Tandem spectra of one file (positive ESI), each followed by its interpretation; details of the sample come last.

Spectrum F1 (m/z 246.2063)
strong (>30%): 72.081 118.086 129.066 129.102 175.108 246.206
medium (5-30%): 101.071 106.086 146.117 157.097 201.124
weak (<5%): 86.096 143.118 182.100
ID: The ion is C13H28NO3+. This scan alone may not settle the call. Some main peaks are unassigned, so the spectrum may be mixed. The spectrum may be mixed. RT 1.6 min. Collision energy 30.

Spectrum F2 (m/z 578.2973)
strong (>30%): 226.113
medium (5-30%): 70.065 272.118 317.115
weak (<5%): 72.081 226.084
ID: Small ions: 70.065 C4H8N+. Candidate ion formulas, none certain: C25H51NNaO8P2+ 0.11. RT 1.2 min. Collision energy 30.

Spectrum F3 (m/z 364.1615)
strong (>30%): 152.057 [C5H6N5O+] 156.077 [C6H10N3O2+]
medium (5-30%): 70.065 [C4H8N+] 110.071 [C5H8N3+] 181.097 [C9H13N2O2+] 209.092 [C10H13N2O3+] 364.161 [C16H22N5O5+ (precursor)]
weak (<5%): 86.096 [C5H12N+] 249.094 318.118
ID: Best ion formula, uncertain: C16H22N5O5+. Estimated probability 0.69. The spectrum may be mixed. RT 1.2 min. Collision energy 30.
Structure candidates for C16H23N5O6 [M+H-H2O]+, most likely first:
NC(CCC(=O)O)C(=O)N1CCCC1C(=O)NC(Cc1cnc[nH]1)C(=O)O, p=49%
none of these, p=51%

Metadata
Sample origin: Lacticaseibacillus casei
Mass spectrometer: Thermo Orbitrap Exploris 120
Medium: MRS
Genotype: wild type
Dose: 1.5 mM
Treatment: hydrogen peroxide oxidative stress
Material: bacterial cells
Method: positive ion mode, reversed phase
Time: 2 hours
Project: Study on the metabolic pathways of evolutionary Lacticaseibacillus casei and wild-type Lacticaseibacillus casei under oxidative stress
